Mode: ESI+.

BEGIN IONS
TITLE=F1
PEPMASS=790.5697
146.9818 157 C2H5NaO4P+
585.5245 174 C39H69O3+
607.5060 392
731.4992 999 C41H73NaO7P+ loss of C3H9N
790.5721 157 C44H82NNaO7P+ precursor
END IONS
Ion C44H82NNaO7P+, likely [M+Na]+ of C44H82NO7P; structure open. RT = 19.9 min

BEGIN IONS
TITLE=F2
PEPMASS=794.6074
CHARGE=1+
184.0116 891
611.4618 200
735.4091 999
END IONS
Tentative composition C46H85NO7P+. A better scan would help confirm this. RT = 20.0 min

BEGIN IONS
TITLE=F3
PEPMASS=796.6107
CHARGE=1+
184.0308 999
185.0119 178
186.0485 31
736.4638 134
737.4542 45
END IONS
Tentatively the lipid PC O-38:5 (C46H84NO7P, [M+H]+). The selected precursor is its M+2 isotope peak. RT = 20.0 min

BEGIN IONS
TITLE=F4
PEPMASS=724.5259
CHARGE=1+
266.2272 30
361.2532 320 C26H33O+
364.2184 999
706.4414 149
END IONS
Tentative composition C41H75NO7P+. Class: Glycerophospholipids. A better scan would help confirm this. RT = 20.1 min

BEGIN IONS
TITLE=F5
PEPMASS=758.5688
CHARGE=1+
184.0237 999 C7H6NO5+
611.4985 37
612.5034 38
633.4584 226
634.4667 248
698.4193 118
699.4111 78
END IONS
Tentatively the lipid PC 34:2 (C42H80NO8P, [M+H]+). A better scan would help confirm this. RT = 20.1 min

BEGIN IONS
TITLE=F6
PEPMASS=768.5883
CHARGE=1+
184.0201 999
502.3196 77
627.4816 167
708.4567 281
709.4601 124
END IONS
Tentative composition C44H83NO7P+. A better scan would help confirm this. Some main peaks are unassigned, so the spectrum may be mixed. RT = 20.2 min

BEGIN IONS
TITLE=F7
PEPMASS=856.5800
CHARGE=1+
146.9819 321 C2H5NaO4P+
513.2380 37
651.5350 191 C43H71O4+
673.5164 999
797.5100 179 C45H75NaO8P+ loss of C3H9N
856.5847 33 C48H84NNaO8P+ precursor
END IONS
Tentatively the lipid PC 40:6 (C48H84NO8P, [M+Na]+). RT = 20.2 min

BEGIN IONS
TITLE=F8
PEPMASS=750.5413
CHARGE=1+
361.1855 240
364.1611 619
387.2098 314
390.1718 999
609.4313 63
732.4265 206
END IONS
Tentative composition C43H77NO7P+. A better scan would help confirm this. RT = 20.2 min

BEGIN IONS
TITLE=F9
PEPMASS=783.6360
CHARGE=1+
184.0189 999
599.4525 73 C33H64N2O5P+
600.5803 57
723.4764 382
724.4631 284
765.5630 178
END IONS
Ion C45H88N2O6P+, likely [M+H]+ of C45H87N2O6P; structure open. Class: Sphingolipids. A better scan would help confirm this. RT = 20.7 min

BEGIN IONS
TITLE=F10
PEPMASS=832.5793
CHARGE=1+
146.9818 380 C2H5NaO4P+
341.3050 74 C21H41O3+
489.2376 42 C25H39NaO6P+
627.5347 154 C41H71O4+
649.5171 999
773.5095 201 C43H75NaO8P+ loss of C3H9N
832.5828 50 C46H84NNaO8P+ precursor
END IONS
Tentatively the lipid PC 38:4 (C46H84NO8P, [M+Na]+). RT = 20.7 min

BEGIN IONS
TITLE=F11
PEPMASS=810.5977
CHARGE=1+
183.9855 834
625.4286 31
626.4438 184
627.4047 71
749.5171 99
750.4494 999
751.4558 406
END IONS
Tentative composition C46H85NO8P+. Some main peaks are unassigned, so the spectrum may be mixed. RT = 20.8 min

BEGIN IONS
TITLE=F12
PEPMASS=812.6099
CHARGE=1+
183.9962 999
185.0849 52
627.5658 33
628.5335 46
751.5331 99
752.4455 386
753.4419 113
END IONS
Tentative composition C44H88NNaO8P+. A better scan would help confirm this. RT = 20.9 min

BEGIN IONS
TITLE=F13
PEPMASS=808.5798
146.9818 565 C2H5NaO4P+
184.0732 46
465.2373 39
603.5347 299 C39H71O4+
625.5164 999
749.5086 682 C41H75NaO8P+ loss of C3H9N
808.5825 439 C44H84NNaO8P+ precursor
END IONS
Tentative composition C44H84NNaO8P+. RT = 20.9 min

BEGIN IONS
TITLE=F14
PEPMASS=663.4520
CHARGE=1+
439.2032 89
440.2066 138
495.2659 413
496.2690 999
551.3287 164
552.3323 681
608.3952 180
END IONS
Likely Tris(2,4-di-tert-butylphenyl)phosphate, CC(C)(C)c1ccc(OP(=O)(Oc2ccc(C(C)(C)C)cc2C(C)(C)C)Oc2ccc(C(C)(C)C)cc2C(C)(C)C)c(C(C)(C)C)c1 (C42H63O4P, [M+H]+). RT = 21.0 min

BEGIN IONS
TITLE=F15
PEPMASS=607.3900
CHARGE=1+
439.2032 225 C26H32O4P+
495.2656 999 C30H40O4P+
551.3284 270 C34H48O4P+ loss of C4H8
END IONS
Ion C38H56O4P+, likely [M+H]+ of C38H55O4P; structure open. RT = 21.1 min.
Chance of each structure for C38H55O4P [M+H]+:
- 16% CC(C)(C)c1ccc(OP(=O)(Oc2ccc(C(C)(C)C)cc2C(C)(C)C)Oc2ccc(C(C)(C)C)cc2C(C)(C)C)cc1 (in silico)
- 4% (2-tert-butylphenyl) bis(2,4-ditert-butylphenyl) phosphate, CC(C)(C)c1ccc(OP(=O)(Oc2ccccc2C(C)(C)C)Oc2ccc(C(C)(C)C)cc2C(C)(C)C)c(C(C)(C)C)c1
- 80% none of these

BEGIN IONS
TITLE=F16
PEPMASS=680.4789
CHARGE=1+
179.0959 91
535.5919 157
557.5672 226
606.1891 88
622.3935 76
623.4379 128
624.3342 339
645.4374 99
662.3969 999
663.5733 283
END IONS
Ion formula C42H67NO4P+; adduct and structure open. This ion alone may not settle the call. Some main peaks are unassigned, so the spectrum may be mixed. RT = 21.1 min

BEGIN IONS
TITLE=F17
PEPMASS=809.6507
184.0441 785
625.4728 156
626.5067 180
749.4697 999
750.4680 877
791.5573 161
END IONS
Tentative composition C47H90N2O6P+. A better scan would help confirm this. Some main peaks are unassigned, so the spectrum may be mixed. RT = 21.2 min

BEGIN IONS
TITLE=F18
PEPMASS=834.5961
146.9820 442 C2H5NaO4P+
491.2543 33
629.5517 244 C41H73O4+
651.5329 999
652.5385 86
775.5261 621 C43H77NaO8P+ loss of C3H9N
776.5319 59
834.5998 369 C46H86NNaO8P+ precursor
END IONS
Tentative composition C46H86NNaO8P+. RT = 21.3 min

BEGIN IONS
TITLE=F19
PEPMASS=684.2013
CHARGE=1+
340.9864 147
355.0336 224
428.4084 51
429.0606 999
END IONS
Likely siloxane background ion. A better scan would help confirm this. RT = 21.5 min

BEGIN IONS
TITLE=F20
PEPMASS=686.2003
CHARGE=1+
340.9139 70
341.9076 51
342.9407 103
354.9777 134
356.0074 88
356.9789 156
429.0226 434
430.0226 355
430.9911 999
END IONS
Likely siloxane background ion. A better scan would help confirm this. RT = 21.5 min

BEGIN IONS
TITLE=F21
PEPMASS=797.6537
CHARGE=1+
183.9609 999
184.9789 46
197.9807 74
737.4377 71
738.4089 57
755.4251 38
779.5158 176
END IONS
Tentative composition C46H90N2O6P+. A better scan would help confirm this. Some main peaks are unassigned, so the spectrum may be mixed. RT = 21.5 min

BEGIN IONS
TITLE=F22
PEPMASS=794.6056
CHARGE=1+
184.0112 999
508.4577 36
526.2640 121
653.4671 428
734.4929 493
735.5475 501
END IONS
Tentative composition C46H85NO7P+. A better scan would help confirm this. Some main peaks are unassigned, so the spectrum may be mixed. RT = 21.6 min

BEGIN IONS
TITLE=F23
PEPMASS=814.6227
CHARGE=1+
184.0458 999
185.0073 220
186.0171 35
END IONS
Tentative composition C46H87NO8P+. The selected precursor is its M+2 isotope peak. RT = 21.6 min

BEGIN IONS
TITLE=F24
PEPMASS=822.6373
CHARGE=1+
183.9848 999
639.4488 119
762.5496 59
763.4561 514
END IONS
Tentative composition C48H89NO7P+. A better scan would help confirm this. Some main peaks are unassigned, so the spectrum may be mixed. RT = 21.7 min

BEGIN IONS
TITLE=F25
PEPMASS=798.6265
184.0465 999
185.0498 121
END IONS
Tentative composition C46H87NO7P+. The selected precursor is its M+2 isotope peak. RT = 21.8 min

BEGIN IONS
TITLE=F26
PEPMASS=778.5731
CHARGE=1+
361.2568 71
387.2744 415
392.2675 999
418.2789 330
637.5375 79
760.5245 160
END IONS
Tentatively the lipid PE 40:4 (C45H82NO8P, [M+H-H2O]+). RT = 21.9 min

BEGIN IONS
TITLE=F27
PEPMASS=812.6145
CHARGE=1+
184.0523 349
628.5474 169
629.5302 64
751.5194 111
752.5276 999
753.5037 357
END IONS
Tentative composition C46H87NO8P+. A better scan would help confirm this. RT = 21.9 min

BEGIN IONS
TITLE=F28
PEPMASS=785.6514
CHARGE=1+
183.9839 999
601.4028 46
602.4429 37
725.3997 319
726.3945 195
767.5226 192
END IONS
Tentative composition C45H90N2O6P+. A better scan would help confirm this. Some main peaks are unassigned, so the spectrum may be mixed. RT = 21.9 min

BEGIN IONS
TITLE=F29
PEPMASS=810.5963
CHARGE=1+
146.9819 999 C2H5NaO4P+
184.0734 370
467.2535 57 C23H41NaO6P+
605.5511 536 C39H73O4+
626.5751 48
627.5320 729 C39H72NaO4+
751.5244 219 C41H77NaO8P+ loss of C3H9N
810.5980 84 C44H86NNaO8P+ precursor
END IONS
Ion formula C44H86NNaO8P+; adduct and structure open. A better scan would help confirm this. RT = 22.0 min

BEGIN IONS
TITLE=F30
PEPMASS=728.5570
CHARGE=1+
337.1858 235
390.1981 34
392.1989 999 C21H31NO4P+
710.4575 116
END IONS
Ion C41H79NO7P+, likely [M+H]+ of C41H78NO7P; structure open. Class: Glycerophospholipids. A better scan would help confirm this. RT = 22.0 min

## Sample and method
Acquired on: LTQ Velos ETD
Method: LC-MS/MS lipidomics positive mode
Run type: pooled QC
Title: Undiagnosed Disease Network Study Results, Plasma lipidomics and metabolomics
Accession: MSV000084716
